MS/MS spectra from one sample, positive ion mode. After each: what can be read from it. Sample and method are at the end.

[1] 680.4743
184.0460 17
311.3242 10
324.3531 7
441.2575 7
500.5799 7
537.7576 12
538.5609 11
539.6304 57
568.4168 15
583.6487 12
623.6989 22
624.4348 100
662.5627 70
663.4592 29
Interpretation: Tentative composition C42H67NO4P+. This ion alone may not settle the call. Much of the strong signal is not assigned to this ion. Elutes at 2947 s.

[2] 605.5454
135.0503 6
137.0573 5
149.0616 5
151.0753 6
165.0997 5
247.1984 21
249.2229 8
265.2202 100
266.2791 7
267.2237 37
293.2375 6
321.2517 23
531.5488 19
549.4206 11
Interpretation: Tentative composition C39H73O4+. A better scan would help confirm this. Elutes at 3015 s.

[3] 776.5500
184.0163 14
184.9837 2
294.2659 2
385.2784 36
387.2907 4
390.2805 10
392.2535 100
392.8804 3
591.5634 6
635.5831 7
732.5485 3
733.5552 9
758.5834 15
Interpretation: Likely formula C45H78NO7P ([M+H]+, ion C45H79NO7P+). Likely class: Glycerophospholipids. A better scan would help confirm this. Estimated probability 0.73. Elutes at 3018 s.

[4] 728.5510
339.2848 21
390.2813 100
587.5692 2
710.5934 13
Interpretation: The ion is C41H79NO7P+. Elutes at 2884 s.

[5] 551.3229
327.0754 5 C18H16O4P+
383.1373 31 C22H24O4P+
439.1997 86 C26H32O4P+
495.2615 100 C30H40O4P+ loss of C4H8
551.3244 2 precursor
Interpretation: [M+H]+ of C34H47O4P; a weak lead is bis(2,4-ditert-butylphenyl) phenyl phosphate, CC(C)(C)c1ccc(OP(=O)(Oc2ccccc2)Oc2ccc(C(C)(C)C)cc2C(C)(C)C)c(C(C)(C)C)c1 or something close to it. Likely class: Organic phosphoric acids and derivatives. Estimated probability 0.52. Elutes at 2894 s.
Structure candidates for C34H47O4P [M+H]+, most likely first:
  bis(2,4-ditert-butylphenyl) phenyl phosphate, CC(C)(C)c1ccc(OP(=O)(Oc2ccccc2)Oc2ccc(C(C)(C)C)cc2C(C)(C)C)c(C(C)(C)C)c1, p=34%
  not listed, p=66%

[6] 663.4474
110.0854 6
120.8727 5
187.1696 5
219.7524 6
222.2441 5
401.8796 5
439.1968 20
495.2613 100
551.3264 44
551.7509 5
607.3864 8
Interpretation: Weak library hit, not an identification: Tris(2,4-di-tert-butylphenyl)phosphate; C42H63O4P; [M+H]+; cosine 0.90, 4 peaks. Ranked ion formulas (unconfirmed): C42H64O4P+, score 0.31. Elutes at 2876 s.

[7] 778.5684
387.2943 43
392.2778 100 C23H38NO4+
392.9418 5
418.3297 2
637.5900 6
760.5968 14
Interpretation: Tentative composition C45H81NO7P+. Estimated probability 0.70. Elutes at 2966 s.

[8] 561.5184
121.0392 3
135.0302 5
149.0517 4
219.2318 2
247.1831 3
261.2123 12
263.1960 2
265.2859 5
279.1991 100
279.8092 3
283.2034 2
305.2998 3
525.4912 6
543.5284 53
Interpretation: Tentative composition C37H69O3+. A better scan would help confirm this. Much of the strong signal is not assigned to this ion. Elutes at 2911 s.

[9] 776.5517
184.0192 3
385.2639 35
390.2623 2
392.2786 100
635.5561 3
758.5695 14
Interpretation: Tentative composition C45H79NO7P+. A better scan would help confirm this. Elutes at 2908 s.

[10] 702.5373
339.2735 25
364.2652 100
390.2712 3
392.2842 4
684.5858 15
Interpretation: Tentative composition C39H77NO7P+. A better scan would help confirm this. Elutes at 3078 s.

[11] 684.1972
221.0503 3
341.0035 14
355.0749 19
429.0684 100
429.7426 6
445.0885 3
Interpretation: Likely siloxane background ion. A better scan would help confirm this. Estimated probability 0.93. Elutes at 3096 s.

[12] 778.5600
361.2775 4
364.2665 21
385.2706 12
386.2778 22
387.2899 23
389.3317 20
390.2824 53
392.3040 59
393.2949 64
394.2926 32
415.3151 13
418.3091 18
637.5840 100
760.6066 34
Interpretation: Tentative composition C45H79NO7P+. The selected precursor is its M+2 isotope peak. Estimated probability 0.50. Elutes at 2903 s.

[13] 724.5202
361.2665 32
364.2360 100
364.9260 6
583.5219 2
681.5137 6 C40H74O6P+ loss of HNCO
706.5514 16
707.4253 3
Interpretation: The ion is C41H75NO7P+. Likely class: Glycerophospholipids. A better scan would help confirm this. Estimated probability 0.98. Elutes at 3044 s.

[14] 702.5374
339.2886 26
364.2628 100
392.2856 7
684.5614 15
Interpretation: Tentative composition C39H77NO7P+. A better scan would help confirm this. Elutes at 2934 s.

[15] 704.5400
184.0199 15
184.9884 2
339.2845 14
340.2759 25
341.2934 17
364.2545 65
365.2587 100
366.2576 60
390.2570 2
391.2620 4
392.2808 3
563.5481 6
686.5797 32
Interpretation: Tentative composition C42H74NO7+. A better scan would help confirm this. Elutes at 2895 s.

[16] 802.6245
183.9939 100
184.8690 4
385.2266 3
418.2669 11 C21H41NO5P+
603.5449 5
617.5268 5
661.5982 4
759.5517 11
784.6650 3
Interpretation: Tentative composition C45H89NO8P+. A better scan would help confirm this. Estimated probability 0.70. Elutes at 3088 s.

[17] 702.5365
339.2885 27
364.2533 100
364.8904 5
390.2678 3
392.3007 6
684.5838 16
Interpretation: The ion is C39H77NO7P+. Elutes at 2995 s.

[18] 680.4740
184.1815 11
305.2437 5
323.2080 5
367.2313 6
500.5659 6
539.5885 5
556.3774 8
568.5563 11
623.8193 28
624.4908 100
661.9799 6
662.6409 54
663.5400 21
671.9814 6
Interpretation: Tentative composition C42H67NO4P+. This ion alone may not settle the call. Elutes at 3073 s.

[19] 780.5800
184.0154 7
364.2581 56 C18H39NO4P+
388.3010 13
389.2998 10
390.2718 33 C20H41NO4P+
391.3228 13
392.2868 28
393.2844 33 C23H39NO4+•
394.2967 18
417.3452 32 C24H50O3P+
418.3093 16
421.3638 8 C27H49O3+
639.5914 100
762.6376 27
Interpretation: Tentative composition C45H83NO7P+. Likely class: Glycerophospholipids. A better scan would help confirm this. Estimated probability 0.71. Elutes at 3074 s.

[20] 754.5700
363.2870 31 C23H39O3+
364.2580 10 C18H39NO4P+
391.4131 5
392.2894 100 C20H43NO4P+
393.2753 7 C27H37O2+
394.3028 3
613.5707 18
736.5953 16
Interpretation: Tentative composition C43H81NO7P+. Estimated probability 0.50. Elutes at 3054 s.

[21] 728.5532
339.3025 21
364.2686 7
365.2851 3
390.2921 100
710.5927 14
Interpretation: Tentative composition C41H79NO7P+. A better scan would help confirm this. Elutes at 2945 s.

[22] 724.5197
184.0349 3
361.2669 30 C21H38NaO3+
364.2543 100
665.5118 3
681.5150 10 C38H75NaO6P+ loss of HNCO
706.5546 15
Interpretation: Probably PE O-34:2, C39H76NO7P, as [M+Na]+. This ion alone may not settle the call. Estimated probability 0.81. Elutes at 2873 s.

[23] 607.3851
327.0757 6 C18H16O4P+
383.1372 33 C22H24O4P+
439.1998 87 C26H32O4P+
495.2617 100 C30H40O4P+
551.3242 3
Interpretation: Likely formula C38H55O4P ([M+H]+, ion C38H56O4P+). Likely class: Organic phosphoric acids and derivatives. Estimated probability 0.87. Elutes at 2883 s.
Structure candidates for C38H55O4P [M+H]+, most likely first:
  CC(C)(C)c1ccc(OP(=O)(Oc2ccc(C(C)(C)C)cc2C(C)(C)C)Oc2ccc(C(C)(C)C)cc2C(C)(C)C)cc1 (in silico), p=16%
  (2-tert-butylphenyl) bis(2,4-ditert-butylphenyl) phosphate, CC(C)(C)c1ccc(OP(=O)(Oc2ccccc2C(C)(C)C)Oc2ccc(C(C)(C)C)cc2C(C)(C)C)c(C(C)(C)C)c1, p=4%
  not listed, p=80%

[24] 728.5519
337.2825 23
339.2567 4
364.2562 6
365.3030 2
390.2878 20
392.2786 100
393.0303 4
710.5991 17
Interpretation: Tentative composition C41H79NO7P+. Elutes at 3005 s.

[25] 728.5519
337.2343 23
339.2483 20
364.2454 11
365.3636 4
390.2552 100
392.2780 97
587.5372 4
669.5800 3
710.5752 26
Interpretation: The ion is C41H79NO7P+. A better scan would help confirm this. Elutes at 3075 s.

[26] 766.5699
184.0076 39
184.9686 4
186.1172 2
361.2605 9
378.2636 100
389.3024 41 C25H41O3+
392.2789 5
406.3142 48
526.3692 3
611.5710 5 C42H75O2+
625.5443 91
707.5468 12
723.5270 4 C42H76O7P+ loss of C2H5N
748.5934 21
Interpretation: Tentative composition C44H81NO7P+. Likely class: Glycerophospholipids. Estimated probability 0.66. Elutes at 3013 s.

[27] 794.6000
183.9925 100
184.9016 4
526.3284 5
639.6696 3
652.5915 2
653.5686 98
735.5516 21 C43H78NO6P+•
Interpretation: Tentative composition C46H85NO7P+. Likely class: Glycerophospholipids. A better scan would help confirm this. Estimated probability 0.79. Elutes at 2996 s.

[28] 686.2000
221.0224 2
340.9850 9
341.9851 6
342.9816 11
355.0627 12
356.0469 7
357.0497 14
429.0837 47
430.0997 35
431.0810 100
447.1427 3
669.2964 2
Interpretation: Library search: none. Ranked ion formulas (unconfirmed): C31H37NNaO15+, score 0.58. Top candidate: [M+Na]+ of C31H37NO15. Elutes at 3096 s.

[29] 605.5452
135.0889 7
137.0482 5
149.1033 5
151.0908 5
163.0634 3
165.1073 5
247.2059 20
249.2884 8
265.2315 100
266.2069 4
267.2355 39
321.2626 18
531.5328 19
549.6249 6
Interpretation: The ion is C39H73O4+. A better scan would help confirm this. Elutes at 3077 s.

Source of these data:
Organism: Homo sapiens
Instrument: LTQ Orbitrap Velos
Preparation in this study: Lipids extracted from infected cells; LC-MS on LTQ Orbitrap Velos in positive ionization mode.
Run details: dose: MOI 5; time: 48 h post-infection; material: cells; treatment: icSARS-CoV delta ORF6 mutant infection; method: lipidomics, positive ionization, LTQ Orbitrap Velos; strain: 2B4
Dataset: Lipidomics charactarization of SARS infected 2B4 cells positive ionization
